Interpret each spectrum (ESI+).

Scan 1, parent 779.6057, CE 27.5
86.097 (169, C5H12N+), 91.951 (85), 146.982 (360), 184.074 (999, C5H15NO4P+), 574.491 (46), 596.475 (200)
Call: A weak lead: SM 40:5;O2, C45H83N2O6P, [M+H]+. Confidence 0.57. The spectrum may be mixed. Retention 8.2 min.

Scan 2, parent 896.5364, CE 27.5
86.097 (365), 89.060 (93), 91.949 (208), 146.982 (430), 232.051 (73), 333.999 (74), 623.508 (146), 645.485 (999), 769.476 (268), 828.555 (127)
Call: By mass alone: 89.060 C4H9O2+, 86.097 C5H12N+. Retention 8.2 min.

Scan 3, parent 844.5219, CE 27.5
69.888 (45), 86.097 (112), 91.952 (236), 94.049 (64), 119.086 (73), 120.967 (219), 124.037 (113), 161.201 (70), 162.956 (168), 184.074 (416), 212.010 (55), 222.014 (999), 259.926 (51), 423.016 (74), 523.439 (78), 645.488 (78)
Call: Best ion formula, uncertain: C46H80KNO8P+. Another ion of the same compound would help confirm this. Retention 8.2 min.

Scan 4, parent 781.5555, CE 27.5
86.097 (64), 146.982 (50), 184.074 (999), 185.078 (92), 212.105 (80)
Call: Likely the lipid PC 36:5 (C44H78NO8P, [M+H]+). The selected precursor is its M+1 isotope peak. Confidence 0.82. Retention 8.2 min.

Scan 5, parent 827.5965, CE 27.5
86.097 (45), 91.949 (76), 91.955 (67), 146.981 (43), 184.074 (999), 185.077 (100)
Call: Likely the lipid PC 38:4;O (C46H84NO9P, [M+H]+). The selected precursor is its M+1 isotope peak. Confidence 0.71. Retention 8.2 min.

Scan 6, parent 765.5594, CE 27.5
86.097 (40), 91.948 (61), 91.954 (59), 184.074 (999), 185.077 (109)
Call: A weak lead: PC O-36:6, C44H78NO7P, [M+H]+. The selected precursor is its M+1 isotope peak. Confidence 0.68. Retention 8.2 min.

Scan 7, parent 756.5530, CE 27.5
184.074 (999, C5H15NO4P+)
Call: Ion C42H79NO8P+, likely [M+H]+ of C42H78NO8P; structure open. Class: Glycerophospholipids. Confidence 0.93. Retention 8.3 min.

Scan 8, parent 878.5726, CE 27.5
62.032 (99), 86.097 (338, C5H12N+), 91.948 (296), 91.954 (632), 133.864 (119), 139.133 (130), 146.982 (669, C2H5NaO4P+), 184.074 (228), 236.883 (126), 315.740 (127), 572.102 (131), 610.693 (148), 695.499 (999), 700.121 (137)
Call: A weak lead: PC 42:9, C50H82NO8P, [M+Na]+. Another ion of the same compound would help confirm this. Confidence 0.64. Retention 8.3 min.

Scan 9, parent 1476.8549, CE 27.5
126.055 (245, C6H8NO2+), 138.055 (230, C7H8NO2+), 144.066 (223, C6H10NO3+), 168.066 (103, C8H10NO3+), 186.076 (596, C8H12NO4+), 204.087 (999, C8H14NO5+), 264.269 (677, C18H34N+), 282.280 (93, C18H36NO+), 290.088 (156, C11H16NO8+), 606.560 (51), 624.570 (75), 694.966 (42), 1397.608 (41)
Call: Ion C73H126N3O27+, likely [M+H]+ of C73H125N3O27; structure open. Class: Sphingolipids. Confidence 0.84. Retention 8.3 min.

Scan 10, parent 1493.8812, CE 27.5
126.055 (237, C6H8NO2+), 138.055 (157, C7H8NO2+), 144.066 (155, C6H10NO3+), 167.034 (56), 168.066 (130, C8H10NO3+), 186.077 (539, C8H12NO4+), 204.087 (999, C8H14NO5+), 264.269 (679, C18H34N+), 282.280 (59, C18H36NO+), 290.088 (140, C11H16NO8+), 366.139 (64), 624.569 (163), 809.229 (57)
Call: Ion C73H129N4O27+, likely [M+NH4]+ of C73H125N3O27; structure open. Confidence 0.84. Retention 8.3 min.

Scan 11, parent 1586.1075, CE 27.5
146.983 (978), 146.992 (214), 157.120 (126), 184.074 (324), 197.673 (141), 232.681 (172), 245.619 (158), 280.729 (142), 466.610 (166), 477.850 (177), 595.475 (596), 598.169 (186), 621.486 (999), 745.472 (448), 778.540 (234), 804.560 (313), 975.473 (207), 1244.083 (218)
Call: Best ion formula, uncertain: C88H160N2NaO16P2+. Another ion of the same compound would help confirm this. Some main peaks are unassigned, so the spectrum may be mixed. Retention 8.3 min.

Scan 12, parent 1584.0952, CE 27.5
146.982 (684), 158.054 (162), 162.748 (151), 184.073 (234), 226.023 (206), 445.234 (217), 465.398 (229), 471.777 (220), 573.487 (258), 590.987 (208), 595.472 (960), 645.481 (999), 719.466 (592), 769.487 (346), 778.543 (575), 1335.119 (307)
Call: Best ion formula, uncertain: C90H157N2O16P2+. Another ion of the same compound would help confirm this. Some main peaks are unassigned, so the spectrum may be mixed. Retention 8.3 min.

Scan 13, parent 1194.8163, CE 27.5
163.113 (45, C11H15O+), 205.123 (42, C13H17O2+), 219.175 (415, C15H23O+), 415.177 (111, C23H27O7+), 471.238 (44, C27H35O7+), 563.229 (999), 619.292 (453), 675.355 (487, C40H51O9+), 711.283 (74), 729.293 (133, C41H45O12+), 731.418 (507, C44H59O9+), 785.348 (41), 787.481 (154, C48H67O9+), 843.543 (123, C52H75O9+), 899.610 (120, C56H83O9+)
Call: Best ion formula, uncertain: C73H112NO12+. Confidence 0.35. Retention 8.3 min.

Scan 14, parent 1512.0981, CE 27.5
184.074 (999, C5H15NO4P+), 185.078 (63)
Call: Likely the lipid PC 34:3 (C42H78NO8P, [2M+H]+). Another ion of the same compound would help confirm this. Confidence 0.86. Retention 8.3 min.

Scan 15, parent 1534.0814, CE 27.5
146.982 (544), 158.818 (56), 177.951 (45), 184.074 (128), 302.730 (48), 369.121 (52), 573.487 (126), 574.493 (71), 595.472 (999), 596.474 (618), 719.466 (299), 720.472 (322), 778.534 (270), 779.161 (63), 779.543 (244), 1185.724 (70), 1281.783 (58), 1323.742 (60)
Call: Best ion formula, uncertain: C84H156N2NaO16P2+. Another ion of the same compound would help confirm this. Some main peaks are unassigned, so the spectrum may be mixed. Retention 8.3 min.

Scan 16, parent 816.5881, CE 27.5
86.097 (65, C5H12N+), 146.982 (53, C2H5NaO4P+), 184.074 (999), 633.486 (63)
Call: Best ion formula, uncertain: C46H84NNaO7P+. Confidence 0.57. Retention 8.3 min.

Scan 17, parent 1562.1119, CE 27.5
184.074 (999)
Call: Best ion formula, uncertain: C86H160N2NaO16P2+. Retention 8.4 min.

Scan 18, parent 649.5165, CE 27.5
67.055 (500, C5H7+), 69.070 (283, C5H9+), 79.055 (343, C6H7+), 81.071 (429, C6H9+), 83.086 (272, C6H11+), 91.055 (410, C7H7+), 91.952 (999), 93.071 (325, C7H9+), 95.086 (340, C7H11+), 97.102 (260, C7H13+), 105.070 (225, C8H9+), 107.086 (212, C8H11+), 109.102 (187, C8H13+), 121.102 (202, C9H13+), 131.087 (234, C10H11+), 133.102 (210, C10H13+), 135.118 (228, C10H15+), 649.524 (172, C43H69O4+ precursor)
Call: Ion formula C43H69O4+; adduct and structure open. Class: Glycerolipids. Confidence 0.96. Retention 8.4 min.

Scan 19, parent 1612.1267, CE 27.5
184.074 (999, C5H15NO4P+)
Call: Lipid PC 38:6 (C46H80NO8P, [2M+H]+); chains and positions are not fixed. Another ion of the same compound would help confirm this. Confidence 0.92. Retention 8.4 min.

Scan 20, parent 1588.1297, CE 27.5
184.074 (999, C5H15NO4P+), 185.078 (59)
Call: Best ion formula, uncertain: C90H161N2O16P2+. Retention 8.4 min.

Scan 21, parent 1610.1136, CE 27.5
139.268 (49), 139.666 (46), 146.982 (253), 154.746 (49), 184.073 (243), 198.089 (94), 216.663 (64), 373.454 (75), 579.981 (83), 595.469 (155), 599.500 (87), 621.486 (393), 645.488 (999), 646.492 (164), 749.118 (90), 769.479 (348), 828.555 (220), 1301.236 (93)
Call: Ion formula C90H160N2NaO16P2+; adduct and structure open. Another ion of the same compound would help confirm this. Some main peaks are unassigned, so the spectrum may be mixed. Retention 8.4 min.

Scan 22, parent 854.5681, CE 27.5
86.097 (322, C5H12N+), 91.951 (701), 146.917 (78), 146.982 (683, C2H5NaO4P+), 184.074 (250), 230.738 (75), 238.726 (76), 302.270 (86, C17H36NO3+), 361.390 (95), 419.141 (89), 649.515 (152), 671.503 (999), 744.862 (97)
Call: Ion C48H82NNaO8P+, likely [M+Na]+ of C48H82NO8P; structure open. Confidence 0.74. Retention 8.5 min.

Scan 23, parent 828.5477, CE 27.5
86.097 (427, C5H12N+), 146.982 (754, C2H5NaO4P+), 623.505 (125), 645.488 (999), 769.481 (124, C43H71NaO8P+ loss of C3H9N)
Call: Ion C46H80NNaO8P+, likely [M+Na]+ of C46H80NO8P; structure open. Class: Glycerophospholipids. Confidence 0.87. Retention 8.5 min.

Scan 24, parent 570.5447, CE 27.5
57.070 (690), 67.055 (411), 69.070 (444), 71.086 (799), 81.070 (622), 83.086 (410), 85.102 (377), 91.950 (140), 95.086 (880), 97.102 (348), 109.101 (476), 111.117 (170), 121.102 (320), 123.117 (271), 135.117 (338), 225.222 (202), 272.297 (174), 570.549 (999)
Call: Candidate ion formulas, none certain: C35H72NO4+ (97% of fragment height). Assuming C35H72NO4+: fragments: 272.297 C17H38NO+, 225.222 C15H29O+, 135.117 C10H15+, 123.117 C9H15+, 121.102 C9H13+, 111.117 C8H15+, 109.101 C8H13+, 97.102 C7H13+, 95.086 C7H11+, 85.102 C6H13+, 83.086 C6H11+, 81.070 C6H9+, 71.086 C5H11+, 69.070 C5H9+, 67.055 C5H7+, 57.070 C4H9+. Retention 8.5 min.

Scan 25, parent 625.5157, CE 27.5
57.070 (627, C4H9+), 67.055 (573, C5H7+), 69.070 (288, C5H9+), 71.086 (466, C5H11+), 81.070 (464, C6H9+), 83.086 (370, C6H11+), 91.055 (394, C7H7+), 91.951 (999), 93.070 (284, C7H9+), 95.086 (710, C7H11+), 105.071 (424, C8H9+), 109.102 (381, C8H13+), 119.087 (329, C9H11+), 121.102 (299, C9H13+), 133.102 (279, C10H13+), 339.292 (247, C21H39O3+), 341.307 (298, C21H41O3+), 625.521 (325, C41H69O4+ precursor)
Call: Ion formula C41H69O4+; adduct and structure open. Class: Glycerolipids. This scan alone may not settle the call. Confidence 0.97. Retention 8.5 min.

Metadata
Source: Mus musculus
MS platform: Thermo Q Exactive Orbitrap
Study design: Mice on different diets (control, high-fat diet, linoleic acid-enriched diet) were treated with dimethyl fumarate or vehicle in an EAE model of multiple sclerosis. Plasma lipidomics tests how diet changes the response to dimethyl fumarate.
Treatment: dimethyl fumarate
Medium: high-fat diet
Material: blood plasma
Sample metadata: diet: HFD; sample source: Plasma
Title: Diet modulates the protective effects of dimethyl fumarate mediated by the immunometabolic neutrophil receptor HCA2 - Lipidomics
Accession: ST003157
